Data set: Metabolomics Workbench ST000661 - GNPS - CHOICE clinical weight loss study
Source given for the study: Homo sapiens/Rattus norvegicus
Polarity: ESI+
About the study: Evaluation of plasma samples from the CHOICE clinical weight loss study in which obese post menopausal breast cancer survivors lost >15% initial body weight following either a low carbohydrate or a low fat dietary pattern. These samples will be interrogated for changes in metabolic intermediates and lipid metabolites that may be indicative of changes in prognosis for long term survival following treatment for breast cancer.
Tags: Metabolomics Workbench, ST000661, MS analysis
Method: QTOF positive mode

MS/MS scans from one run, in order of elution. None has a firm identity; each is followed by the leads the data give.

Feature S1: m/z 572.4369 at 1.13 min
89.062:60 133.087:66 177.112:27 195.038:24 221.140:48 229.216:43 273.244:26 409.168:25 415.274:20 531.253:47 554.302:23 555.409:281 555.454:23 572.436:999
Tentative composition C28H62NO10+. The call may need more than this one scan.
Assigned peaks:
- 133.087 C6H13O3+
- 177.112 C8H17O4+
- 221.140 C10H21O5+
- 229.216 C14H29O2+
- 273.244 C16H33O3+
- 555.409 C28H59O10+
- 572.436 C28H62NO10+ precursor
Possible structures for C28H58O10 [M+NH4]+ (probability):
- 31% CCCCCCCCCCOCCOCCOCCOCCOCCOCCOCCOCCOCCO
- 69% other

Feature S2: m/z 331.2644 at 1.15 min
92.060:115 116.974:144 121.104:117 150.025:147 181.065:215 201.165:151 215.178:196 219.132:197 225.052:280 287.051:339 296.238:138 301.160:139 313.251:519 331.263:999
Tentative composition C22H35O2+. This scan alone may not settle the call.

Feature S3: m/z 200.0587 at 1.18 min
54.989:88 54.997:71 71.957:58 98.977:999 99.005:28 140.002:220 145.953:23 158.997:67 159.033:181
Probably not a sample metabolite as such: calcium adduct ion, CaC7H14NO3+.

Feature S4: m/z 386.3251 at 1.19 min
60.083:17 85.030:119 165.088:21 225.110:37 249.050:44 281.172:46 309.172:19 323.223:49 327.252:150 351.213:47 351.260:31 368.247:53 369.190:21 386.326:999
Tentative composition C22H44NO4+. This scan alone may not settle the call.

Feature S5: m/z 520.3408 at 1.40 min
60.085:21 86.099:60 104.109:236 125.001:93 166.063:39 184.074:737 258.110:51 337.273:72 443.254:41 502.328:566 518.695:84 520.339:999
A weak lead: LPC 18:2, C26H50NO7P, [M+H]+.
Assigned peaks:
- 125.001 C2H6O4P+
- 166.063 C5H13NO3P+
- 184.074 C5H15NO4P+
- 258.110 C8H21NO6P+
- 337.273 C21H37O3+
- 443.254 C23H40O6P+
- 502.328 C26H49NO6P+
- 520.339 C26H51NO7P+ precursor

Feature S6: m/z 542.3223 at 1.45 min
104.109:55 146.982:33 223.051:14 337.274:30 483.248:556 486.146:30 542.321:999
Likely formula C26H50NO7P ([M+Na]+, ion C26H50NNaO7P+).
Assigned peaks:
- 146.982 C2H5NaO4P+
- 483.248 C23H41NaO7P+
- 542.321 C26H50NNaO7P+ precursor

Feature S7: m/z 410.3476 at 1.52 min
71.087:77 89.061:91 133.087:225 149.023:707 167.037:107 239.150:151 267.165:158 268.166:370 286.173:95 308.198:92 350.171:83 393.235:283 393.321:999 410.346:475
Precursor loses NH3 to 393.321. Low-mass fragments fit 133.087 C6H13O3+, 71.087 C5H11+. Often a marker: 133.087 (polyethylene glycol unit); isomers are possible.

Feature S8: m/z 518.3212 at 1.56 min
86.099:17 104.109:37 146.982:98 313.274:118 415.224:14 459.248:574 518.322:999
A weak lead: LPC 16:0, C24H50NO7P, [M+Na]+.
Assigned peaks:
- 146.982 C2H5NaO4P+
- 313.274 C19H37O3+
- 459.248 C21H41NaO7P+
- 518.322 C24H50NNaO7P+ precursor

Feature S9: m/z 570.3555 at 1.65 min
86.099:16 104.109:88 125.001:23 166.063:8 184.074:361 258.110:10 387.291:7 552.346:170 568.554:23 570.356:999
Ion formula C30H53NO7P+; adduct and structure open. This scan alone may not settle the call.
Assigned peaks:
- 125.001 C2H6O4P+
- 184.074 C5H15NO4P+
- 552.346 C30H51NO6P+
- 570.356 C30H53NO7P+ precursor

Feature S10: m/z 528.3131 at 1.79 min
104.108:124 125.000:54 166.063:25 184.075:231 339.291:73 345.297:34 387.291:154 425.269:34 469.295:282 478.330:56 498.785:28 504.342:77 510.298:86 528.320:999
Low-mass fragments fit 104.108 C5H14NO+. Often a marker: 104.108 (choline); isomers are possible.

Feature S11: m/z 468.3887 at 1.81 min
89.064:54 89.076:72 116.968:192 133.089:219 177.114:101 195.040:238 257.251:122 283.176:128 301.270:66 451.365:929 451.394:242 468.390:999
Tentative composition C24H54NO7+.
Assigned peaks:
- 283.176 C12H27O7+
- 451.365 C24H51O7+
- 468.390 C24H54NO7+ precursor

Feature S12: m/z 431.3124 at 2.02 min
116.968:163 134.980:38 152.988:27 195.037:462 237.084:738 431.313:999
Tentative composition C25H44NaO4+. This ion alone may not settle the call. Some main peaks are unassigned, so the spectrum may be mixed.

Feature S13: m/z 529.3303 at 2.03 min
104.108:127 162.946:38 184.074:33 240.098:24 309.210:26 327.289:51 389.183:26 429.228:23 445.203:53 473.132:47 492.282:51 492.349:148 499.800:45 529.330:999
Low-mass fragments fit 104.108 C5H14NO+. Often a marker: 104.108 (choline); isomers are possible.

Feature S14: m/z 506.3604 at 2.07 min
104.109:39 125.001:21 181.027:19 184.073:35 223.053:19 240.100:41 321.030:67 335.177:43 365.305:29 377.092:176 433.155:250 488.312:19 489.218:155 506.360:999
Tentative composition C26H53NO6P+.

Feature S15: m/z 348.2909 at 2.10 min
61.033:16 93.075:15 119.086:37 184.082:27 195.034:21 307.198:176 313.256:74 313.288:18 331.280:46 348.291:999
Precursor loses H2O + NH3 to 313.256. Low-mass fragments fit 119.086 C9H11+.

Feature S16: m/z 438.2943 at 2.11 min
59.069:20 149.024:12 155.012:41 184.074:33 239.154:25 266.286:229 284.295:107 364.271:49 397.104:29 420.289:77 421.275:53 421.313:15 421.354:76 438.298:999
Probably LPE O-16:1, C21H44NO6P, as [M+H]+.
Assigned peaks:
- 149.024 C8H5O3+
- 184.074 C5H15NO4P+
- 266.286 C18H36N+
- 284.295 C18H38NO+
- 420.289 C21H43NO5P+
- 421.275 C21H42O6P+
- 438.298 C21H45NO6P+ precursor

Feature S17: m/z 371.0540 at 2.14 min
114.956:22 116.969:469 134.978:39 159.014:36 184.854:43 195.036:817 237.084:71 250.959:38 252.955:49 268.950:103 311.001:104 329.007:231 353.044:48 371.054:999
Reads as metal adduct ion.

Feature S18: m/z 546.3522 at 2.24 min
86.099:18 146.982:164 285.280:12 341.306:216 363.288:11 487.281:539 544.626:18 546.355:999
Probably LPC 18:0, C26H54NO7P, as [M+Na]+.
Assigned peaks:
- 146.982 C2H5NaO4P+
- 341.306 C21H41O3+
- 487.281 C23H45NaO7P+
- 546.355 C26H54NNaO7P+ precursor

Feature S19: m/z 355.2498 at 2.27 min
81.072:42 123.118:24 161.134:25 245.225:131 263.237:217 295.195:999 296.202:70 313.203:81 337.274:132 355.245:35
Tentative formulas, best first: C19H36N2O2P+ (score 0.09, explains 60%).

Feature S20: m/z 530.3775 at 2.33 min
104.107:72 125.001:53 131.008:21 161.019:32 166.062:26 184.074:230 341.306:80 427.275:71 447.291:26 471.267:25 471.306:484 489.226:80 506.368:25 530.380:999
Precursor loses C3H9N to 471.306. Low-mass fragments fit 104.107 C5H14NO+.

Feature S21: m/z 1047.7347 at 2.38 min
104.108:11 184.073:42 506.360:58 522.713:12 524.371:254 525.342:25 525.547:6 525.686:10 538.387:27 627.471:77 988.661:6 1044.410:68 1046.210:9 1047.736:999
Ion formula C52H109N2O14P2+; adduct and structure open.

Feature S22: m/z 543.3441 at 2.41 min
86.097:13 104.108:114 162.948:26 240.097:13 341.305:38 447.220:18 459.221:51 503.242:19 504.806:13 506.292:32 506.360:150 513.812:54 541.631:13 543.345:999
Low-mass fragments fit 104.108 C5H14NO+, 86.097 C5H12N+. Often a marker: 104.108 (choline); isomers are possible.

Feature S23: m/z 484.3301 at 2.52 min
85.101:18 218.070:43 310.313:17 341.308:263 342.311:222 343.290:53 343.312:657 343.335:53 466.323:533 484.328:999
Precursor loses H2O to 466.323, C2H8NO4P to 343.312.

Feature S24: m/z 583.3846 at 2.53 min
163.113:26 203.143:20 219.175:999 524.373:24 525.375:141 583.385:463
Tentative composition C33H51N4O5+.
Assigned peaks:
- 219.175 C15H23O+
- 583.385 C33H51N4O5+ precursor
Possible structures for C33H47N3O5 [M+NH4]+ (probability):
- 46% CC(C)(C)c1cc(Cn2c(=O)[nH]c(=O)n(Cc3cc(C(C)(C)C)c(O)c(C(C)(C)C)c3)c2=O)cc(C(C)(C)C)c1O
- 54% other

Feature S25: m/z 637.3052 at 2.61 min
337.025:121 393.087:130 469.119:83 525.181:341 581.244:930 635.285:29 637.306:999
Tentative composition C33H51O8P2+. This ion alone may not settle the call.
Assigned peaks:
- 393.087 C15H23O8P2+
- 469.119 C21H27O8P2+
- 525.181 C25H35O8P2+
- 581.244 C29H43O8P2+
- 637.306 C33H51O8P2+ precursor

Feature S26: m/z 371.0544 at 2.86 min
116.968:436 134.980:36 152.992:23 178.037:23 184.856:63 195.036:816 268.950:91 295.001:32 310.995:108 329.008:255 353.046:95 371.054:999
Reads as metal adduct ion.

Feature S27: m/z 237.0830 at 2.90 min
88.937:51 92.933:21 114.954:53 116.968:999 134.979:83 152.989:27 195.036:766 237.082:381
Probably not a sample metabolite as such: calcium adduct ion, CaC8H21O3S+.

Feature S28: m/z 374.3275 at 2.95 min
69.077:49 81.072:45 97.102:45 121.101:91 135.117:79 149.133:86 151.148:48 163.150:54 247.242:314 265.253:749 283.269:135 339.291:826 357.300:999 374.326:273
Probably MG 18:1, C21H40O4, as [M+NH4]+.
Assigned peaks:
- 97.102 C7H13+
- 121.101 C9H13+
- 135.117 C10H15+
- 149.133 C11H17+
- 151.148 C11H19+
- 247.242 C18H31+
- 265.253 C18H33O+
- 339.291 C21H39O3+
- 357.300 C21H41O4+
- 374.326 C21H44NO4+ precursor

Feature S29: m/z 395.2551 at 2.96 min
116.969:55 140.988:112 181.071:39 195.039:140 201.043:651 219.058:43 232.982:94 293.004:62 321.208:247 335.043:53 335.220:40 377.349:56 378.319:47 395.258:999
Ion formula C21H40KO4+; adduct and structure open. This ion alone may not settle the call.
